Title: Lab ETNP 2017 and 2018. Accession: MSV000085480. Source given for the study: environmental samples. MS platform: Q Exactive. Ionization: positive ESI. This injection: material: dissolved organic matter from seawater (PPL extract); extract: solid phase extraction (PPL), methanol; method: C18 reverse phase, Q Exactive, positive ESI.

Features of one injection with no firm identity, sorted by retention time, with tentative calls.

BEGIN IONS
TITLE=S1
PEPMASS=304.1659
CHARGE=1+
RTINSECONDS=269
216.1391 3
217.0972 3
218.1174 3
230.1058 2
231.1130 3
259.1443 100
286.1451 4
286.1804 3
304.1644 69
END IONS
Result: Ion formula probably C16H22N3O3+. This ion alone may not settle the call.
Assigned peaks: 259.1443: C15H19N2O2+ (loss of CH3NO); 304.1644: precursor

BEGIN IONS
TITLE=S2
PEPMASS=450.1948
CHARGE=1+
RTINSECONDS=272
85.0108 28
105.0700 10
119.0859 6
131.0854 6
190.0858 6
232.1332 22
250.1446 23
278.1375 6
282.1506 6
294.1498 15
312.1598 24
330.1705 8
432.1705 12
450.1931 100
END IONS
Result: Tentative formulas, best first: C23H32NO6S+ (score 0.57, explains 75%). If C23H32NO6S+: main product ions: 330.1705 C19H24NO4+, 312.1598 C19H22NO3+, 294.1498 C19H20NO2+, 250.1446 C14H20NO3+, 232.1332 C14H18NO2+, 190.0858 C11H12NO2+, 131.0854 C10H11+, 119.0859 C9H11+, 105.0700 C8H9+, 85.0108 C4H5S+.

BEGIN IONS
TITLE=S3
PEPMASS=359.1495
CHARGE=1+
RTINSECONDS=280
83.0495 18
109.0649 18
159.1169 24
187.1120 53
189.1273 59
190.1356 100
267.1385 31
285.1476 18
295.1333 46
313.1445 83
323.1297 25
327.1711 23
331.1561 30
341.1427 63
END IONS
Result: Precursor loses 2 H2O to 323.1297, CH2O2 to 313.1445, CH2O2 + H2O to 295.1333. Fragments with one fitting formula: 159.1169 C12H15+, 109.0649 C7H9O+, 83.0495 C5H7O+.
